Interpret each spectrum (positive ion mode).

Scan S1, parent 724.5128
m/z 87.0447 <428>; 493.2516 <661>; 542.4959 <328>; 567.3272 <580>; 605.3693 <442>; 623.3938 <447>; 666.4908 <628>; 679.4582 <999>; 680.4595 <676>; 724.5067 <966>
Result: Mass differences fit C2H7N to 679.4582. No formula scored well. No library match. Eluted at 673 s.

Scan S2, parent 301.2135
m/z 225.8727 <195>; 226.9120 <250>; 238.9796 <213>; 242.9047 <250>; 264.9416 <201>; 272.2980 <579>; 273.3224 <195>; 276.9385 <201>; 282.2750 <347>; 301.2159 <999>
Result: Best ion formula, uncertain: C18H30NaO2+. Another ion of the same compound would help confirm this. Much of the strong signal is not assigned to this ion. Eluted at 362 s.

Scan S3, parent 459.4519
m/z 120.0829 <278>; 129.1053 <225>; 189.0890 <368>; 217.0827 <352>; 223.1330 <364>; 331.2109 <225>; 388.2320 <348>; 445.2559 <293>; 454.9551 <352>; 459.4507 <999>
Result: No formula scored well. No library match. Eluted at 101 s.

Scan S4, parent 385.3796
m/z 176.9891 <53>; 209.0790 <35>; 221.0831 <52>; 286.8127 <37>; 289.2948 <65>; 291.1534 <37>; 324.3283 <999> <C21H42NO+ (loss of C2H7NO)>; 325.3314 <255>; 383.3326 <50>; 385.3794 <652> <C23H49N2O2+ (precursor)>
Result: Best ion formula, uncertain: C23H49N2O2+. Eluted at 311 s.
Structure candidates for C23H48N2O2 [M+H]+, most likely first: N,N-dimethyl-3-(octadecanoylamino)propan-1-amine oxide, CCCCCCCCCCCCCCCCCC(=O)NCCC[N+](C)(C)[O-] (7%) | N-[3-(2-hydroxyethylamino)propyl]octadecanamide, CCCCCCCCCCCCCCCCCC(=O)NCCCNCCO (5%) | N-[3-(1-hydroxyethylamino)propyl]octadecanamide, CCCCCCCCCCCCCCCCCC(=O)NCCCNC(C)O (4%) | not listed (84%)

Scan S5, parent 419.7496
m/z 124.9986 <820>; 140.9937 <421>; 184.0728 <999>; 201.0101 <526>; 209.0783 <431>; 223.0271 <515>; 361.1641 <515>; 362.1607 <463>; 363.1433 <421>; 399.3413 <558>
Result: No formula scored well. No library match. Eluted at 481 s.

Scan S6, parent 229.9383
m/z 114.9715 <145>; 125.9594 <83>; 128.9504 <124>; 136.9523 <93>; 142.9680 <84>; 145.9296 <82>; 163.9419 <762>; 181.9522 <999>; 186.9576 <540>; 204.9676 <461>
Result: Likely inorganic or metal-containing ion. Eluted at 900 s.

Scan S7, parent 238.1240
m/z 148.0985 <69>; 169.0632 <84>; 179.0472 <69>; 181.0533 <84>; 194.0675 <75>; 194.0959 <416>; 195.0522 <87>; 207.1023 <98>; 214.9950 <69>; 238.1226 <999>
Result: Tentative formulas, best first: C16H16NO+ (22% of fragment height). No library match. Eluted at 113 s.

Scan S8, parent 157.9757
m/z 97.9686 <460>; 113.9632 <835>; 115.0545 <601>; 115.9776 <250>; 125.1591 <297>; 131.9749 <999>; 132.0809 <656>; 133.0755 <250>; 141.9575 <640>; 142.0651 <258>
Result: No formula scored well. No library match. Eluted at 59 s.

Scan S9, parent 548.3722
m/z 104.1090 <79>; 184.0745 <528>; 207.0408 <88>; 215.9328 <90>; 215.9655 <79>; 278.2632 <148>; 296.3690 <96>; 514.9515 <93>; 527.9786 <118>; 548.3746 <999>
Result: C28H55NO7P+; most likely C28H54NO7P as [M+H]+. No structure assigned. Eluted at 279 s.

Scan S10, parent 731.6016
m/z 125.0008 <41> <C2H6O4P+>; 184.0740 <999> <C5H15NO4P+>; 185.0762 <38>; 704.4967 <33>; 704.9642 <55>; 727.4708 <52>; 727.9759 <464>; 728.4773 <324>; 728.9749 <94>; 731.6068 <288> <C41H84N2O6P+ (precursor)>
Result: The ion is C41H84N2O6P+. This scan alone may not settle the call. Eluted at 596 s.

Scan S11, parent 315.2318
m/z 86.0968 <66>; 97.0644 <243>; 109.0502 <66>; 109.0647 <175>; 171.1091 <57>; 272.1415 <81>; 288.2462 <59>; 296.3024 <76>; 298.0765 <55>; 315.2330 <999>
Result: No formula scored well. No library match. Eluted at 224 s.

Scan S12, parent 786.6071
m/z 184.0739 <999> <C5H15NO4P+>; 782.5773 <37>; 783.0302 <41>; 783.5521 <65>; 784.5874 <130>; 786.5992 <223> <C44H85NO8P+ (precursor)>
Result: The ion is C44H85NO8P+. Likely class: Glycerophospholipids. This scan alone may not settle the call. Eluted at 698 s.

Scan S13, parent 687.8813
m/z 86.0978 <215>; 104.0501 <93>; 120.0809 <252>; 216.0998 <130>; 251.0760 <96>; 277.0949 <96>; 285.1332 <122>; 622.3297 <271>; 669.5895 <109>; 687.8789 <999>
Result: No formula scored well. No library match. Eluted at 141 s.

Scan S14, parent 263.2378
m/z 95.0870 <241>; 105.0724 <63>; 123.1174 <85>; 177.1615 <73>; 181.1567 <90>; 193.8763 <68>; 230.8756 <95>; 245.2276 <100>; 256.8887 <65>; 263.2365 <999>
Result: The ion is C18H31O+. Eluted at 405 s.

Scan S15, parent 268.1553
m/z 76.0417 <63>; 81.0703 <74> <C6H9+>; 109.0660 <67> <C7H9O+>; 151.1123 <999> <C10H15O+>; 152.1161 <103>; 233.1879 <76>; 240.9794 <72>; 251.1498 <78>; 252.1651 <72>; 257.1514 <74>
Result: Best ion formula, uncertain: C14H22NO4+. Eluted at 168 s.

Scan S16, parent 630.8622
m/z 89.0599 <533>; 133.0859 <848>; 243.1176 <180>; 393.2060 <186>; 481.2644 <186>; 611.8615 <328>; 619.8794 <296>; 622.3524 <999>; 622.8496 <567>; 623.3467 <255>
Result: No formula scored well. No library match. Eluted at 130 s.

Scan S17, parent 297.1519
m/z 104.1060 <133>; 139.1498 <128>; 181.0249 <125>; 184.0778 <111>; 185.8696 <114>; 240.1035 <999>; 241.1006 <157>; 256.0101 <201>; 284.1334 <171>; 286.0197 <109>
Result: No formula scored well. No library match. Eluted at 240 s.

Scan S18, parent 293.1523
m/z 121.0958 <89>; 134.9678 <94>; 143.0485 <999> <C10H7O+>; 144.0480 <149>; 161.0575 <208> <C8H10NaO2+>; 240.8705 <91>; 263.1097 <125>; 266.8514 <72>; 284.8922 <97>; 289.9287 <86>
Result: C18H22NaO2+; most likely C18H22O2 as [M+Na]+. No structure assigned. Another ion of the same compound would help confirm this. Eluted at 353 s.

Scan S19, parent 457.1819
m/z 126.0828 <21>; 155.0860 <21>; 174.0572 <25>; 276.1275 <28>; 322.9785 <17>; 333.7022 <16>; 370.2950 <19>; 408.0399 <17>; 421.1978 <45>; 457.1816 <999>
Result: No formula scored well. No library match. Eluted at 106 s.

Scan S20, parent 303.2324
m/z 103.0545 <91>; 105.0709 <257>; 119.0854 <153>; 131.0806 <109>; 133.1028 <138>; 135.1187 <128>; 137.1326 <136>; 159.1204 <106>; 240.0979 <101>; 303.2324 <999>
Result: The ion is C20H31O2+. Eluted at 271 s.

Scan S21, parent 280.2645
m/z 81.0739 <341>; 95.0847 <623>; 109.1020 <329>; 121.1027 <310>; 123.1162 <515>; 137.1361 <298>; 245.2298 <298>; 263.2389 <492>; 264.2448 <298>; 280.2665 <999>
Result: A weak lead: FA 18:2 amide, C18H33NO, [M+H]+. Eluted at 361 s.

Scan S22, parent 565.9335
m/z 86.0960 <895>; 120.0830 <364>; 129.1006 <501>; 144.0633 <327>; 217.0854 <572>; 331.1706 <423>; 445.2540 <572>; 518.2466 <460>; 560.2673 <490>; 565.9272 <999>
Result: No formula scored well. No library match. Eluted at 102 s.

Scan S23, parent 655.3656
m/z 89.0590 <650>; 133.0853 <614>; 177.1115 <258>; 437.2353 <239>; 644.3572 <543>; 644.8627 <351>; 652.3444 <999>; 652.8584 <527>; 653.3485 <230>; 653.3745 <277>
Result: No formula scored well. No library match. Eluted at 132 s.

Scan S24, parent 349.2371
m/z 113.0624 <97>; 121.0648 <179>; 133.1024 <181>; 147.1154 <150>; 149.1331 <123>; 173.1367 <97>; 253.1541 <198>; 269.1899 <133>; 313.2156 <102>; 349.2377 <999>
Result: The ion is C21H33O4+. Eluted at 146 s.

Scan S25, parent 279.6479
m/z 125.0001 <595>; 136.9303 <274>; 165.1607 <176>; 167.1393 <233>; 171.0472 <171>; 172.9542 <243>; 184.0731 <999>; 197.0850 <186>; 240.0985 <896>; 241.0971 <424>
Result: No formula scored well. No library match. Eluted at 223 s.

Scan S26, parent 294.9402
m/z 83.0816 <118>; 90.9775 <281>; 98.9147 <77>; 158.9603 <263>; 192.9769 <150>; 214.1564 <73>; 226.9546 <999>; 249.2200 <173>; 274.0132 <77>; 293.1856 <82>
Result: Likely inorganic or metal-containing ion. Eluted at 833 s.

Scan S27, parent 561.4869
m/z 83.0844 <337> <C6H11+>; 107.0861 <235> <C8H11+>; 111.1175 <247> <C8H15+>; 125.1315 <204> <C9H17+>; 211.1699 <195> <C13H23O2+>; 245.2247 <211>; 263.2371 <999> <C18H31O+>; 281.2468 <294> <C18H33O2+>; 559.3801 <354>; 561.4901 <610> <C36H65O4+ (precursor)>
Result: Best ion formula, uncertain: C36H65O4+. Eluted at 404 s.

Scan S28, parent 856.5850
m/z 146.9825 <279> <C2H5NaO4P+>; 184.0737 <79>; 651.5312 <176>; 673.5217 <511>; 674.5208 <260>; 797.5048 <340> <C45H75NaO8P+ (loss of C3H9N)>; 798.5192 <198> <C45H76NaO8P+•>; 799.5078 <88>; 852.5399 <92>; 856.5818 <999> <C48H84NNaO8P+ (precursor)>
Result: A weak lead: PC 40:6, C48H84NO8P, [M+Na]+. Eluted at 660 s.

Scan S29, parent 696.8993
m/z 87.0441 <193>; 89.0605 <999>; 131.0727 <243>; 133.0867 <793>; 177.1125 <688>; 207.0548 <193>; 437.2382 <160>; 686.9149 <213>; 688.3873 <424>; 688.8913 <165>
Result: No formula scored well. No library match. Eluted at 134 s.

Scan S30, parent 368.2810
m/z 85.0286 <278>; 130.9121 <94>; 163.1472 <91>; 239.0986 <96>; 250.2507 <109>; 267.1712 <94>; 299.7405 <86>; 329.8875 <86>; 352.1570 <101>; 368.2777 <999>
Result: Best ion formula, uncertain: C21H38NO4+. Eluted at 186 s.

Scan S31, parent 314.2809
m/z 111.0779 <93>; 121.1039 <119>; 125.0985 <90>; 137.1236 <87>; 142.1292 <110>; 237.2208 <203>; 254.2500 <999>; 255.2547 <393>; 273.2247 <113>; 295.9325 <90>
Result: Tentative formulas, best first: C17H36N3O2+ (37% of fragment height). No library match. Eluted at 313 s.

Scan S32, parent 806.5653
m/z 124.9980 <48>; 184.0744 <999> <C5H15NO4P+>; 185.0744 <78>; 758.1110 <32>; 806.5682 <428> <C46H81NO8P+ (precursor)>
Result: C46H81NO8P+; most likely C46H80NO8P as [M+H]+. No structure assigned. Eluted at 265 s.

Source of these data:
Sample origin: Mus musculus
Mass spectrometer: maXis
Treatment: poly I:C, Streptococcus
Material: serum
Project: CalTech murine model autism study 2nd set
